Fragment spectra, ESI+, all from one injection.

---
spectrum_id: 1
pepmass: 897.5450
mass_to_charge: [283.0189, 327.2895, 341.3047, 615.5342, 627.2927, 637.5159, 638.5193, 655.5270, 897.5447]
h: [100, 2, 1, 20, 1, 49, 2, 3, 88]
ion: ["C6H13NaO9P+", null, null, null, null, null, null, null, "C46H83NaO13P+ (precursor)"]
Result: Ion C46H83NaO13P+, likely [M+Na]+ of C46H83O13P; structure open. Class: Glycerophospholipids. Confidence 0.88. It comes off at 6.8 min. CE 23.

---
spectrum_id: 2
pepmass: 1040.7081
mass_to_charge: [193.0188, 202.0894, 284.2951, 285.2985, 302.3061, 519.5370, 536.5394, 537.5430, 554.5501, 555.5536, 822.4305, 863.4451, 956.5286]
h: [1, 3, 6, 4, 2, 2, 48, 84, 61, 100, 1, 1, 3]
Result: The ion is C53H102NO18+. Some main peaks are unassigned, so the spectrum may be mixed. It comes off at 6.7 min. CE 23.

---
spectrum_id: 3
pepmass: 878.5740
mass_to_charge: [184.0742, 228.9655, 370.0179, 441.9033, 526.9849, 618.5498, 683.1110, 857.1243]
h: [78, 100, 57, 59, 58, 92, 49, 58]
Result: Tentative composition C45H85NO13P+. Another ion of the same compound would help confirm this. Some main peaks are unassigned, so the spectrum may be mixed. It comes off at 6.6 min. CE 23.

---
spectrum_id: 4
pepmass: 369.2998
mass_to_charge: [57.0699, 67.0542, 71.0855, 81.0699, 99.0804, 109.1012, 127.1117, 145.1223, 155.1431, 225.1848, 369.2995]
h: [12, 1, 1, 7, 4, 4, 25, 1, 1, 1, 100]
ion: ["C4H9+", null, null, "C6H9+", "C6H11O+", "C8H13+", "C8H15O+", null, "C10H19O+", "C14H25O2+", "C22H41O4+ (precursor)"]
Result: Tentative composition C22H41O4+. It comes off at 6.8 min. CE 23.

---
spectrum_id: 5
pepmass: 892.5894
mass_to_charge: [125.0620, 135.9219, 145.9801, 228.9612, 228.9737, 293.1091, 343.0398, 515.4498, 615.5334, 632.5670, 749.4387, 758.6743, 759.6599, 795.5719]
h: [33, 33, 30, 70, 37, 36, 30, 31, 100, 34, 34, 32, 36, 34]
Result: Tentative composition C46H87NO13P+. Another ion of the same compound would help confirm this. It comes off at 6.8 min. CE 23.

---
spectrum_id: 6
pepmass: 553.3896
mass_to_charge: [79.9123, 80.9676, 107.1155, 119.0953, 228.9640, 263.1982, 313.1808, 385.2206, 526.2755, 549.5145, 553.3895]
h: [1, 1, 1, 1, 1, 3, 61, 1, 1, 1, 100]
ion: [null, null, null, null, null, "C15H28NaO2+", "C15H30NaO3S+", null, null, null, "C30H58NaO5S+ (precursor)"]
Result: [M+Na]+ of C30H58O5S; probably CCCCCCCCCCCCOC(=O)CCSCCC(=O)OCCCCCCC(O)CCCCC or a near isomer. Class: Carboxylic acids and derivatives. Another ion of the same compound would help confirm this. Confidence 0.81. It comes off at 6.7 min. CE 23.

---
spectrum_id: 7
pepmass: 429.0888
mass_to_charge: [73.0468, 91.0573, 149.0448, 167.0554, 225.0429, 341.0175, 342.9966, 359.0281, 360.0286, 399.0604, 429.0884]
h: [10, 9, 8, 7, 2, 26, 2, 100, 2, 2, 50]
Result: Reads as siloxane background ion. Confidence 0.95. It comes off at 6.7 min. CE 23.

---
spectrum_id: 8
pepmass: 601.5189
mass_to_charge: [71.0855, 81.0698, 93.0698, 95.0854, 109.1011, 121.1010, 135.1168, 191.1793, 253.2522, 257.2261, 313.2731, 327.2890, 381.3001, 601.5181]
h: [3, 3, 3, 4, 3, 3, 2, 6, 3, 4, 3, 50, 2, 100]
ion: ["C5H11+", "C6H9+", "C7H9+", "C7H11+", "C8H13+", "C9H13+", "C10H15+", "C14H23+", "C17H33O+", "C19H29+", "C19H37O3+", "C20H39O3+", "C23H41O4+", "C39H69O4+ (precursor)"]
Result: Tentative composition C39H69O4+. Confidence 0.75. It comes off at 6.6 min. CE 23.

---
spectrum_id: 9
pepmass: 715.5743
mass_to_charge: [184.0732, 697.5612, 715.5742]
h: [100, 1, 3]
ion: ["C5H15NO4P+", null, "C40H80N2O6P+ (precursor)"]
Result: Probably SM 35:2;O2, C40H79N2O6P, as [M+H]+. Confidence 0.89. It comes off at 6.7 min. CE 23.

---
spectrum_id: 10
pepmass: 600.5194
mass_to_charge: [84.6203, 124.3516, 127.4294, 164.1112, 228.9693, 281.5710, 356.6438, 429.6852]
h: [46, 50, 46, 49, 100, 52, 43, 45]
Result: Tentative composition C35H70NO6+. This scan alone may not settle the call. Some main peaks are unassigned, so the spectrum may be mixed. It comes off at 6.7 min. CE 23.

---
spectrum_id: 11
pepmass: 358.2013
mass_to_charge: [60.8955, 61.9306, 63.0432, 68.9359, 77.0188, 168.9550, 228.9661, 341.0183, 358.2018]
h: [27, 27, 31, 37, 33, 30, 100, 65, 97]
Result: Tentative composition C21H28NO4+. This scan alone may not settle the call. It comes off at 6.7 min. CE 23.

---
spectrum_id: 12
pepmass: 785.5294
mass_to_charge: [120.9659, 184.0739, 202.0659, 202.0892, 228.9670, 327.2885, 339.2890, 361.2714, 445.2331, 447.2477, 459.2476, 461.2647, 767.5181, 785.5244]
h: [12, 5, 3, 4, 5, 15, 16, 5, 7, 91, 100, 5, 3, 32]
ion: [null, null, null, null, null, "C20H39O3+", "C21H39O3+", "C21H38NaO3+", "C20H39NaO7P+", "C20H41NaO7P+", "C21H41NaO7P+", null, null, "C41H79NaO10P+ (precursor)"]
Result: Tentative composition C41H79NaO10P+. It comes off at 6.5 min. CE 23.

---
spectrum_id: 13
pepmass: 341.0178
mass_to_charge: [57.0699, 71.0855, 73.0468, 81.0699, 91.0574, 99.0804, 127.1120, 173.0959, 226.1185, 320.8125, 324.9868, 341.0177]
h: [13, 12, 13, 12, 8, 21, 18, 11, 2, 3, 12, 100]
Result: Formula: undetermined. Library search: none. It comes off at 6.7 min. CE 23.

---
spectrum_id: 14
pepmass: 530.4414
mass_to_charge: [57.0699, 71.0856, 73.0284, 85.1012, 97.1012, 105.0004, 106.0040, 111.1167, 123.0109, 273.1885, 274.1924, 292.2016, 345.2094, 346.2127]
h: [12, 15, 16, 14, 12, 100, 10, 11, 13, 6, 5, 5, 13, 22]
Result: The ion is C30H60NO6+. This scan alone may not settle the call. Some main peaks are unassigned, so the spectrum may be mixed. It comes off at 6.7 min. CE 23.

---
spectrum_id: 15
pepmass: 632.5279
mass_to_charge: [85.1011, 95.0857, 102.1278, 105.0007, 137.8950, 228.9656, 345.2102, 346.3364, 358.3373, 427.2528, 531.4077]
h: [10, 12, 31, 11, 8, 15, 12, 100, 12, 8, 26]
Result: Formula: undetermined. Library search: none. It comes off at 6.7 min. CE 23.

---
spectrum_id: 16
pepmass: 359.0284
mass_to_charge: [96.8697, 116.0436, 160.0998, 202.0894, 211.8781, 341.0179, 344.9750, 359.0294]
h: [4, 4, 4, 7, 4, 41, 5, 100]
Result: Reads as siloxane background ion. Confidence 0.95. It comes off at 6.7 min. CE 23.

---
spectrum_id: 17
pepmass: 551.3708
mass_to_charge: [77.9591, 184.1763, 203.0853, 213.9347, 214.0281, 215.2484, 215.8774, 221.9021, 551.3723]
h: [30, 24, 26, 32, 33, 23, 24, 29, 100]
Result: Tentative composition C30H56KO6+. Another ion of the same compound would help confirm this. It comes off at 6.8 min. CE 23.

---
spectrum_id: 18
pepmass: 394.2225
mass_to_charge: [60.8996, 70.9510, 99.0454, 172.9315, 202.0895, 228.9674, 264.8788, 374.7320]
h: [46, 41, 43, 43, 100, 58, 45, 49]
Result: Tentative composition C21H32NO6+. This scan alone may not settle the call. It comes off at 6.7 min. CE 23.

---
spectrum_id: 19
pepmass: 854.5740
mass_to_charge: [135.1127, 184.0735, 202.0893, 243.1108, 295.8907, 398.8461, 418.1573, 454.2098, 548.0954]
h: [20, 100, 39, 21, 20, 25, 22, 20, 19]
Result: Tentative composition C43H85NO13P+. It comes off at 6.6 min. CE 23.

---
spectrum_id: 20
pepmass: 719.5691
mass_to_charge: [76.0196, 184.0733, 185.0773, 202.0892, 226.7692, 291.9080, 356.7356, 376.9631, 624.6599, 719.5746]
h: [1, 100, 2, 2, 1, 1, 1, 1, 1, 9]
ion: [null, "C5H15NO4P+", null, null, null, null, null, null, null, "C39H80N2O7P+ (precursor)"]
Result: Probably SM 34:1;O3, C39H79N2O7P, as [M+H]+. Confidence 0.79. It comes off at 6.6 min. CE 23.

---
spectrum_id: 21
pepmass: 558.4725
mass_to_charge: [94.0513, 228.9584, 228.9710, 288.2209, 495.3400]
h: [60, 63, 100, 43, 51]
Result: Tentative composition C32H64NO6+. This scan alone may not settle the call. Some main peaks are unassigned, so the spectrum may be mixed. It comes off at 6.6 min. CE 23.

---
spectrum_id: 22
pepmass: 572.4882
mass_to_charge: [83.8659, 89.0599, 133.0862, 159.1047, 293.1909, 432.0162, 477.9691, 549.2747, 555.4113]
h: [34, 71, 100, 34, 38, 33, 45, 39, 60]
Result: Tentative composition C33H66NO6+. It comes off at 6.7 min. CE 23.

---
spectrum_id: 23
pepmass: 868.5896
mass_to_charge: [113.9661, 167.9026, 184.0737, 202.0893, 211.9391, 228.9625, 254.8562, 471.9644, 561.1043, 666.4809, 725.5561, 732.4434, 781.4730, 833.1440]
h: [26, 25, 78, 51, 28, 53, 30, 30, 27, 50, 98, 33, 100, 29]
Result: Tentative composition C44H87NO13P+. This scan alone may not settle the call. It comes off at 6.8 min. CE 23.

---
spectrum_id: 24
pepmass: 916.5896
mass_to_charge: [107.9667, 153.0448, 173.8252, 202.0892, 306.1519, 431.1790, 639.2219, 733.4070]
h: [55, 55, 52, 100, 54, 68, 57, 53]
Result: Tentative composition C48H87NO13P+. Another ion of the same compound would help confirm this. Some main peaks are unassigned, so the spectrum may be mixed. It comes off at 6.6 min. CE 23.

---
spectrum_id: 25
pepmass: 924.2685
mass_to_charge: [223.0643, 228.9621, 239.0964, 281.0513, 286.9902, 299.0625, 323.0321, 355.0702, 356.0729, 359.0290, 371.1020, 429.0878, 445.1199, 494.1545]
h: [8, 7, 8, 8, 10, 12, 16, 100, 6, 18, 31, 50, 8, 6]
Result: Reads as siloxane background ion. Confidence 0.95. It comes off at 6.5 min. CE 23.

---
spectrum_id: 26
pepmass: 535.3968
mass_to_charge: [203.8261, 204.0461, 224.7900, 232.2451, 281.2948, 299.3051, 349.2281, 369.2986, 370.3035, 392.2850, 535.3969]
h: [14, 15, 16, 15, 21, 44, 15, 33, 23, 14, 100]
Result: Tentative composition C30H56NaO6+. Another ion of the same compound would help confirm this. Some main peaks are unassigned, so the spectrum may be mixed. It comes off at 6.7 min. CE 23.

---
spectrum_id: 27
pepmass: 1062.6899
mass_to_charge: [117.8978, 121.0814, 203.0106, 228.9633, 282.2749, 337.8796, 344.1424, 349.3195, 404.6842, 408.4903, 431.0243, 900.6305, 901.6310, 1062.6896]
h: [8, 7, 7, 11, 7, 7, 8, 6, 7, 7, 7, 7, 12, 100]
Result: The ion is C53H101NNaO18+. Another ion of the same compound would help confirm this. It comes off at 6.7 min. CE 23.

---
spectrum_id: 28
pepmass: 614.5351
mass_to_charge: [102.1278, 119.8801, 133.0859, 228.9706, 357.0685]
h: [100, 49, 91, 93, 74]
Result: The ion is C36H72NO6+. This scan alone may not settle the call. It comes off at 6.7 min. CE 23.

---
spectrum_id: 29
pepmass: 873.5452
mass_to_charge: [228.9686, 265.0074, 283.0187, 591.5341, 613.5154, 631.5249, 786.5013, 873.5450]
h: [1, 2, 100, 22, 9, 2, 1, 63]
ion: [null, null, "C6H13NaO9P+", null, "C38H70NaO4+", null, null, "C44H83NaO13P+ (precursor)"]
Result: Ion C44H83NaO13P+, likely [M+Na]+ of C44H83O13P; structure open. Class: Glycerophospholipids. Confidence 0.89. It comes off at 6.8 min. CE 23.

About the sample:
Source: Homo sapiens
MS platform: Thermo Orbitrap Exploris 240
Run details: time: 72 hours post infection; treatment: mock infection; material: cultured fibroblast cells; strain: HFF-hTERT fibroblasts; chromatography: Reversed phase; Phenomenex Kinetex C18 (100 x 2.1mm,2.6um); sample source: Primary human fibroblast cells (HFF)
Title: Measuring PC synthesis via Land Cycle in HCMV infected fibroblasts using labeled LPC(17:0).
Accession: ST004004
